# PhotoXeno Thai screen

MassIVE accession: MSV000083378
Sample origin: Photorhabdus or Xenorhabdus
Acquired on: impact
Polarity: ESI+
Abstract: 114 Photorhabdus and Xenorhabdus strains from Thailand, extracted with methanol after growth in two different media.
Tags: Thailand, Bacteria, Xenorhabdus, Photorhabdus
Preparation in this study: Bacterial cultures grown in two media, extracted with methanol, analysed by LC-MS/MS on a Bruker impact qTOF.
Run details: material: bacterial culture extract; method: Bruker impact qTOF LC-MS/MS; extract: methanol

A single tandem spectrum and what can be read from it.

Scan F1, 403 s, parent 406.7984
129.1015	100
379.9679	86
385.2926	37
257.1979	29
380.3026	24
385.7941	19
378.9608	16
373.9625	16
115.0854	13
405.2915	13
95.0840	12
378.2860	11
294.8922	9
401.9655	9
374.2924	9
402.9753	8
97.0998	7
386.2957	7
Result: Low-mass fragments fit 115.0854 C5H11N2O+, 97.0998 C7H13+. No formula scored well. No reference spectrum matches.
